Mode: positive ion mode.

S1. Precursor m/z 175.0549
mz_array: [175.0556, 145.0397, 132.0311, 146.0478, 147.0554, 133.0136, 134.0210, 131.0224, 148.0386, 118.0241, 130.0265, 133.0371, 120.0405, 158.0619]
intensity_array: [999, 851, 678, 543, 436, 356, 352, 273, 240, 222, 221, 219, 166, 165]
Unknown. tR 3.3 min.

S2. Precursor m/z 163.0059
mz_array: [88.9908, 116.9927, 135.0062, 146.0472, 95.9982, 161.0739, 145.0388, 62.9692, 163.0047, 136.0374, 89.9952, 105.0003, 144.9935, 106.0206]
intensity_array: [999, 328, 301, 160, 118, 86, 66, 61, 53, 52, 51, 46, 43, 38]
Reads as metal adduct ion. Confidence 0.52. tR 1.9 min.

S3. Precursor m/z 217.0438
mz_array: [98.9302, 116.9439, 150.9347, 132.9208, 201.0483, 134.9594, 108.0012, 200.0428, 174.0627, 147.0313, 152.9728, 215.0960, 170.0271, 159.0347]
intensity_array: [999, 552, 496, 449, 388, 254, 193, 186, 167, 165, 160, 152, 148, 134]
Reads as inorganic or metal-containing ion. A better scan would help confirm this. Confidence 0.78. tR 2.1 min.

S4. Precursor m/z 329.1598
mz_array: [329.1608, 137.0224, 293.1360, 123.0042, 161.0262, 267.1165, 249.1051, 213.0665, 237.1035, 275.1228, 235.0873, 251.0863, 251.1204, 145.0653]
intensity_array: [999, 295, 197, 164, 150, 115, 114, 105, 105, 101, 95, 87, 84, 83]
Mass differences fit 2 H2O to 293.1360. tR 3.6 min.

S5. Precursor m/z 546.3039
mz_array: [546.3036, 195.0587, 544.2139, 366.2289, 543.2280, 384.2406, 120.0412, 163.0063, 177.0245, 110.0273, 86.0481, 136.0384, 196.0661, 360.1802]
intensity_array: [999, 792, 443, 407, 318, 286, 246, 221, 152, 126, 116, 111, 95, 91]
No annotation. tR 3.0 min.

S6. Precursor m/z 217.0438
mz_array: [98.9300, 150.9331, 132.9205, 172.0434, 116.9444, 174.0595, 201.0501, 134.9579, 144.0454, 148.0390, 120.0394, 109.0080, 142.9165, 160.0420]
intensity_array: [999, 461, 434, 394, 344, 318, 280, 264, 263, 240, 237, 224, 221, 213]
Reads as inorganic or metal-containing ion. A better scan would help confirm this. Confidence 0.78. tR 2.2 min.

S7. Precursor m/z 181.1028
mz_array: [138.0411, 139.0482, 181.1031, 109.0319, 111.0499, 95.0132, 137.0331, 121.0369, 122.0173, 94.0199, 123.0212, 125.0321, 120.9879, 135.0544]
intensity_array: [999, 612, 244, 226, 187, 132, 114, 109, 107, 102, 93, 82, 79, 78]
No confident match or formula. tR 3.2 min.

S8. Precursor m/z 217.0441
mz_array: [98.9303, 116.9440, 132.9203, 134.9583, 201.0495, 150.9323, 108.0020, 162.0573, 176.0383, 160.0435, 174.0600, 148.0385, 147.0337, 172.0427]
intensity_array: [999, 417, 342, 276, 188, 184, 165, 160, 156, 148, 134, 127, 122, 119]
Reads as inorganic or metal-containing ion. A better scan would help confirm this. Confidence 0.78. tR 2.1 min.

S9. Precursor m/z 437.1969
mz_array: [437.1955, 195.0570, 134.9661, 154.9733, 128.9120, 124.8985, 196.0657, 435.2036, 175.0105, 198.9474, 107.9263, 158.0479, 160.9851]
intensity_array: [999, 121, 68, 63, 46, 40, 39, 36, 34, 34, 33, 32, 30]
Ion formula probably C24H30NaO6+. A better scan would help confirm this. tR 5.4 min.

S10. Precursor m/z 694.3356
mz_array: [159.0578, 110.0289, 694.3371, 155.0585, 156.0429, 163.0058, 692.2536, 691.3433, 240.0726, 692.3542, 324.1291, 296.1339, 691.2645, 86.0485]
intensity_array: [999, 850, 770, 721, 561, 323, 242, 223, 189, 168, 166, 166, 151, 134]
No confident match or formula. tR 2.9 min.

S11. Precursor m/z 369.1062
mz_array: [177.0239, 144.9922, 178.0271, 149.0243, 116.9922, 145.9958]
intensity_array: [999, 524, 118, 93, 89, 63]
Formula candidates: C17H16F3N2O4+ (score 0.22, explains 97%). tR 2.6 min.

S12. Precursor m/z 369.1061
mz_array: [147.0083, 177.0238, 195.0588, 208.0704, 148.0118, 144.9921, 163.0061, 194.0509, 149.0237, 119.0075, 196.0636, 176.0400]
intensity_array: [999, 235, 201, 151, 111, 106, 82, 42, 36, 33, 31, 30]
Formula candidates: C17H16F3N2O4+ (score 0.12, explains 89%). tR 2.1 min.

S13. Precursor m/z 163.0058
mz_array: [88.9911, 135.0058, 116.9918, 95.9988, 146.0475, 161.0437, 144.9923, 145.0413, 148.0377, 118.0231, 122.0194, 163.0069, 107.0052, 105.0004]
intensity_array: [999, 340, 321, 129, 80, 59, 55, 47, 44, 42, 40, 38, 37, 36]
Reads as metal adduct ion. Confidence 0.52. tR 1.8 min.

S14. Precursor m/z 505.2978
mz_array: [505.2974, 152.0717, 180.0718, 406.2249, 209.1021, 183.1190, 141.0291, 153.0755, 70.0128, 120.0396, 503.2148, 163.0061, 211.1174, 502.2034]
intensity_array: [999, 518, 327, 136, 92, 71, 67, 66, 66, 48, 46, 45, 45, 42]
Fragments with one fitting formula: 152.0717 C8H10NO2+, 141.0291 C5H5N2O3+. tR 3.1 min.

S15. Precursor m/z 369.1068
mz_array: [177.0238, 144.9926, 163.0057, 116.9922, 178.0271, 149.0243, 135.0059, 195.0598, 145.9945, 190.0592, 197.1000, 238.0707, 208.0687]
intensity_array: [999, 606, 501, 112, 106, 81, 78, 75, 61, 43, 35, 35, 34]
Formula candidates: C17H16F3N2O4+ (score 0.19, explains 95%). tR 1.6 min.

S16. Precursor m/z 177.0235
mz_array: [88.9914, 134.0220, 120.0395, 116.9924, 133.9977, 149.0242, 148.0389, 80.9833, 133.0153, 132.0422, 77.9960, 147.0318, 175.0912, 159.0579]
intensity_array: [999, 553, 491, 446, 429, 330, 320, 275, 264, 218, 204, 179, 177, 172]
Probably not a sample metabolite as such: calcium adduct ion, CaC5H12NOCl+. Confidence 0.59. tR 2.6 min.

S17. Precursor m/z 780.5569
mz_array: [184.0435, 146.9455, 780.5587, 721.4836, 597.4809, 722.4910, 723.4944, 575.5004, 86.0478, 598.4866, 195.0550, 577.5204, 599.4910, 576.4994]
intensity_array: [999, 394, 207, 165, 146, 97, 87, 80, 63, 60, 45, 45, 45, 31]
Ion formula probably C42H80NNaO8P+. Class: Glycerophospholipids. Confidence 0.59. tR 6.1 min.
Assigned peaks: 146.9455 CHNaO5P+; 723.4944 C39H73NaO8P+ loss of C3H7N; 780.5587 C42H80NNaO8P+ (precursor)

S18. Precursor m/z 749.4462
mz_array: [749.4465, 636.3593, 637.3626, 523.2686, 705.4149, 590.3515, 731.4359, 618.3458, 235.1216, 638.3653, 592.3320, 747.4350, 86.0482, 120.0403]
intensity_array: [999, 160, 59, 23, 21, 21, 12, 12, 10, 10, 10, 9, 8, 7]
No annotation. tR 4.4 min.

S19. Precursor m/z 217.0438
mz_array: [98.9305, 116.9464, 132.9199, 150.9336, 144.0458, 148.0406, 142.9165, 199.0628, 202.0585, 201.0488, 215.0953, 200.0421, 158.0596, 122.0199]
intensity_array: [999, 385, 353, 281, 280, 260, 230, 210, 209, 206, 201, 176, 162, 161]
Reads as inorganic or metal-containing ion. A better scan would help confirm this. Confidence 0.78. tR 2.1 min.

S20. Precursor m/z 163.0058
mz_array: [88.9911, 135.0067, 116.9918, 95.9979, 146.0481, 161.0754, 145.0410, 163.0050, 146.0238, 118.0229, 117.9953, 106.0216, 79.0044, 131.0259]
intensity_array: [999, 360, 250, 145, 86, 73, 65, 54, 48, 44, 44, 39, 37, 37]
Reads as metal adduct ion. Confidence 0.52. tR 1.9 min.

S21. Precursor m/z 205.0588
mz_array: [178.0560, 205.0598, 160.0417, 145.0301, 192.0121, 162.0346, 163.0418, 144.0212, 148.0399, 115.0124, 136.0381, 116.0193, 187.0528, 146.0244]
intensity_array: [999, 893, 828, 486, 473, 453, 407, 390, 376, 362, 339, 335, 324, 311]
No confident match or formula. tR 3.1 min.

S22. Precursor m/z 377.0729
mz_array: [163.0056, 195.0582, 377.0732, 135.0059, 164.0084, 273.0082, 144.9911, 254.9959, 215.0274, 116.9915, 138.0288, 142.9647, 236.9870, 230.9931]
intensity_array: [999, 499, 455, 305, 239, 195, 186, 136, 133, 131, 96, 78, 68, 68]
Fragments with one fitting formula: 138.0288 C5H4N3O2+. tR 1.8 min.

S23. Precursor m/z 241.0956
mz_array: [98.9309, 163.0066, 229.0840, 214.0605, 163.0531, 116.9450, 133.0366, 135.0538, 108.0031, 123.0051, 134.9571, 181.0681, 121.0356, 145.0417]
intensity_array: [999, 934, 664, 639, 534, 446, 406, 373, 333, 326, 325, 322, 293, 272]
Not annotated. tR 1.7 min.

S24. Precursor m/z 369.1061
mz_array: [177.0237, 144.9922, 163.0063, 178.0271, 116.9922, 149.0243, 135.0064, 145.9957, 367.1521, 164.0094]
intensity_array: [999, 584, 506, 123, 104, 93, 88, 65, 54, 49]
Formula candidates: C17H16F3N2O4+ (score 0.13, explains 86%). tR 2.7 min.

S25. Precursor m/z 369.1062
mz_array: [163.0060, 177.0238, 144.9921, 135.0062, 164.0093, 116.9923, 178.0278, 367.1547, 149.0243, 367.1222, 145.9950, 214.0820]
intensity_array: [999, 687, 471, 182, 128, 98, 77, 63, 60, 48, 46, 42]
Formula candidates: C17H16F3N2O4+ (score 0.16, explains 84%). tR 2.7 min.

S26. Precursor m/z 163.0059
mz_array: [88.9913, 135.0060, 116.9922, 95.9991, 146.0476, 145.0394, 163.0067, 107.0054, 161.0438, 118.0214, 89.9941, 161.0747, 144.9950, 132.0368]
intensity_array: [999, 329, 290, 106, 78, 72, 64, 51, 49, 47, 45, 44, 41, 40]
Reads as metal adduct ion. Confidence 0.52. tR 1.8 min.

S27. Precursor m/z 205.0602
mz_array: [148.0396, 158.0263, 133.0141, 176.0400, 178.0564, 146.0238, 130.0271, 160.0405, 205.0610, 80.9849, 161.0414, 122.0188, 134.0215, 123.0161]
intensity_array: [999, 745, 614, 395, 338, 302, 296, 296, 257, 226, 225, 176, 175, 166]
Ion formula probably C10H9N2O3+. The call may need more than this one scan. Much of the strong signal is not assigned to this ion. tR 3.1 min.

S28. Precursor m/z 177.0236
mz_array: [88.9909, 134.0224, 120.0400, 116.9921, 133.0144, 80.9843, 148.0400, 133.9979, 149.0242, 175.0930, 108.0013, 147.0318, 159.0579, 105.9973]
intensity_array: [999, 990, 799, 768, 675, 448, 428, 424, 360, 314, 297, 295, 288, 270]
Probably not a sample metabolite as such: calcium adduct ion, CaC5H12NOCl+. Confidence 0.59. tR 2.6 min.

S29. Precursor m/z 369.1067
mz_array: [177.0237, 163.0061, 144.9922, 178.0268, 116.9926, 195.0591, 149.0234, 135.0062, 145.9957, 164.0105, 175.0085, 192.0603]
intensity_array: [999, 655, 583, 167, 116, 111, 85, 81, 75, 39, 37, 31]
Formula candidates: C17H16F3N2O4+ (score 0.19, explains 98%). tR 1.7 min.

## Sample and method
Species: Paenibacillus peoriae
Acquired on: impact HD
Preparation in this study: Extraction with 50% methanol-water; UPLC with Kinetex 1.7 um C18 column (50x2.1 mm); Bruker Maxis Impact Q-TOF, ESI positive mode, MS/MS.
Study design: Bacterial strains (Paenibacillus peoriae, Pseudomonas fluorescens and an unknown Paenibacillus) were grown on ground coffee and sampled over a time course of 0 to 7 days. Coffee without inoculum serves as a matrix control.
Sample metadata: extract: 50% methanol in water; material: ground coffee culture extract; time: day 1
Data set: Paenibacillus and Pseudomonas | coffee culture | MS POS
